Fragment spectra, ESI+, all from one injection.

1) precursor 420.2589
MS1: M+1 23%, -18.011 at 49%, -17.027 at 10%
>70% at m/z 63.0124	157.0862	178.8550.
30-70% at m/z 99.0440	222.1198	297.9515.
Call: Tentative composition C20H38NO8+. A better scan would help confirm this. Some main peaks are unassigned, so the spectrum may be mixed. tR 1663 s. Collision energy 30.

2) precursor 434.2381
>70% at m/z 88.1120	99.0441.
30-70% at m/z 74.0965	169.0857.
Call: Tentative composition C20H36NO9+. A better scan would help confirm this. The spectrum may be mixed. tR 1665 s. Collision energy 30.
Assigned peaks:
- 169.0857 C9H13O3+
- 99.0441 C5H7O2+
- 88.1120 C5H14N+
- 74.0965 C4H12N+

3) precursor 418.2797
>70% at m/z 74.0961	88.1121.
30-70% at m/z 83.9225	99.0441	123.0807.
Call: Tentative composition C21H40NO7+. The spectrum may be mixed. tR 1665 s. Collision energy 30.
Assigned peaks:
- 123.0807 C8H11O+
- 99.0441 C5H7O2+
- 88.1121 C5H14N+
- 74.0961 C4H12N+

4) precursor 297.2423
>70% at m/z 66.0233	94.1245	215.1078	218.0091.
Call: Composition C18H33O3+; not identified further. A better scan would help confirm this. Some main peaks are unassigned, so the spectrum may be mixed. The spectrum may be mixed. tR 1662 s. Collision energy 30.

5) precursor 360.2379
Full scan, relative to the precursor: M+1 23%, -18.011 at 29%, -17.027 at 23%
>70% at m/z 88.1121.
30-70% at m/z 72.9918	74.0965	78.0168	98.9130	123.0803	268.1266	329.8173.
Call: Tentative composition C18H34NO6+. A better scan would help confirm this. tR 1665 s. Collision energy 30.
Assigned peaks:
- 123.0803 C8H11O+
- 88.1121 C5H14N+
- 74.0965 C4H12N+
- 72.9918 C2HO3+

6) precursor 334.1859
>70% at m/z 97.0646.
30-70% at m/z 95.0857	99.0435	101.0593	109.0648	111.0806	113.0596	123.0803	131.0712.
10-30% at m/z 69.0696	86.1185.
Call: C15H28NO7+; most likely C15H24O7 as [M+NH4]+. No structure assigned. The spectrum may be mixed. tR 1663 s. Collision energy 30.
Assigned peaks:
- 123.0803 C8H11O+
- 113.0596 C6H9O2+
- 111.0806 C7H11O+
- 109.0648 C7H9O+
- 101.0593 C5H9O2+
- 99.0435 C5H7O2+
- 97.0646 C6H9O+
- 95.0857 C7H11+
- 69.0696 C5H9+

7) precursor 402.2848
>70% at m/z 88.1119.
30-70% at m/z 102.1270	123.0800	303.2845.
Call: Tentative composition C21H40NO6+. The spectrum may be mixed. tR 1664 s. Collision energy 30.
Assigned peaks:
- 123.0800 C8H11O+
- 102.1270 C6H16N+
- 88.1119 C5H14N+

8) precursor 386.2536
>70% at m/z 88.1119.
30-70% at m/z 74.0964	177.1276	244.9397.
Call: Tentative composition C20H36NO6+. A better scan would help confirm this. The spectrum may be mixed. tR 1665 s. Collision energy 30.
Assigned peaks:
- 177.1276 C12H17O+
- 88.1119 C5H14N+
- 74.0964 C4H12N+

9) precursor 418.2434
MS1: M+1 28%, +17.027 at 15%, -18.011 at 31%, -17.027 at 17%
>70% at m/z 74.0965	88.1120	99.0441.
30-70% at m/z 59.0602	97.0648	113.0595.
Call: Tentative composition C20H36NO8+. Another ion of the same compound would help confirm this. tR 1663 s. Collision energy 30.
Assigned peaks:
- 113.0595 C6H9O2+
- 99.0441 C5H7O2+
- 97.0648 C6H9O+
- 88.1120 C5H14N+
- 74.0965 C4H12N+

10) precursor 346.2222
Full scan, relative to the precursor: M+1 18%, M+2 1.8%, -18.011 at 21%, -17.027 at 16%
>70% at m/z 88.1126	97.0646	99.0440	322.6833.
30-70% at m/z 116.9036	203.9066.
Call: Tentative composition C17H32NO6+. tR 1665 s. Collision energy 30.
Assigned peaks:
- 99.0440 C5H7O2+
- 97.0646 C6H9O+
- 88.1126 C5H14N+

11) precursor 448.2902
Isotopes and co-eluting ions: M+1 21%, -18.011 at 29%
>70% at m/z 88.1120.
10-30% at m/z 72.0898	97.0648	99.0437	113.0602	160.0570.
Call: Tentative composition C22H42NO8+. tR 1663 s. Collision energy 30.
Assigned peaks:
- 113.0602 C6H9O2+
- 99.0437 C5H7O2+
- 97.0648 C6H9O+
- 88.1120 C5H14N+

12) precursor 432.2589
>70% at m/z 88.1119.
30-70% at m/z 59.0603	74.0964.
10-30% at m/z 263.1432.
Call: Tentative composition C21H38NO8+. A better scan would help confirm this. The spectrum may be mixed. tR 1665 s. Collision energy 30.
Assigned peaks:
- 88.1119 C5H14N+
- 74.0964 C4H12N+

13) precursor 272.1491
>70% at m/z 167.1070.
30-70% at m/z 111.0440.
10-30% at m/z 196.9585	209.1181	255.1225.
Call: Tentative composition C13H22NO5+. The spectrum may be mixed. tR 1665 s. Collision energy 30.
Assigned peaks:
- 255.1225 C13H19O5+ loss of NH3
- 167.1070 C10H15O2+ loss of C3H7NO3
- 111.0440 C6H7O2+ loss of C7H15NO3

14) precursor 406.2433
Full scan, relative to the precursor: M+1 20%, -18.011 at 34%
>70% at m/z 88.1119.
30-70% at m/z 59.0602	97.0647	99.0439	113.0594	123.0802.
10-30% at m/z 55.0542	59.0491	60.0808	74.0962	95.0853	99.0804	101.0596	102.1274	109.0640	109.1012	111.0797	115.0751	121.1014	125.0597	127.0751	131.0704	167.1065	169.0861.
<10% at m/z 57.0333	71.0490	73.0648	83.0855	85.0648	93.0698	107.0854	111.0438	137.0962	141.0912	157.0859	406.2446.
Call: Tentative composition C19H36NO8+. tR 1664 s. Collision energy 30.
Assigned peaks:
- 406.2446 precursor
- 169.0861 C9H13O3+
- 167.1065 C10H15O2+
- 157.0859 C8H13O3+
- 141.0912 C8H13O2+
- 137.0962 C9H13O+
- 131.0704 C6H11O3+
- 127.0751 C7H11O2+
- 125.0597 C7H9O2+
- 123.0802 C8H11O+
- 121.1014 C9H13+
- 115.0751 C6H11O2+
- 113.0594 C6H9O2+
- 111.0797 C7H11O+
- 111.0438 C6H7O2+
- 109.1012 C8H13+
- 109.0640 C7H9O+
- 107.0854 C8H11+
- 101.0596 C5H9O2+
- 99.0804 C6H11O+
- 99.0439 C5H7O2+
- 97.0647 C6H9O+
- 95.0853 C7H11+
- 93.0698 C7H9+
- 85.0648 C5H9O+
- 83.0855 C6H11+
- 73.0648 C4H9O+
- 71.0490 C4H7O+
- 59.0491 C3H7O+
- 57.0333 C3H5O+
- 55.0542 C4H7+

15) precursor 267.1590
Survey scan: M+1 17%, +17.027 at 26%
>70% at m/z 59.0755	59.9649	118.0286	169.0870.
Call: Composition C15H23O4+; not identified further. A better scan would help confirm this. Some main peaks are unassigned, so the spectrum may be mixed. tR 1665 s. Collision energy 30.

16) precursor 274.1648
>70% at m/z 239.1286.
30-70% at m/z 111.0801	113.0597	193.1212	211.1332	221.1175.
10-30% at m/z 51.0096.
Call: Composition C13H24NO5+; not identified further. The spectrum may be mixed. tR 1663 s. Collision energy 30.
Assigned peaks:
- 221.1175 C13H17O3+ loss of 2 H2O + NH3
- 211.1332 C12H19O3+ loss of CH5NO2
- 193.1212 C12H17O2+ loss of CH7NO3
- 113.0597 C6H9O2+ loss of C7H15NO3
- 111.0801 C7H11O+ loss of C6H13NO4

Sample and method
Source: Caenorhabditis elegans
Mass spectrometer: Thermo Orbitrap ID-X Tribrid
Time: day 1 adult
Medium: NGM plates with OP50, 51 mM NaCl
Material: whole worms (day 1 adults)
Method: positive mode lipidomics, C18
Genotype: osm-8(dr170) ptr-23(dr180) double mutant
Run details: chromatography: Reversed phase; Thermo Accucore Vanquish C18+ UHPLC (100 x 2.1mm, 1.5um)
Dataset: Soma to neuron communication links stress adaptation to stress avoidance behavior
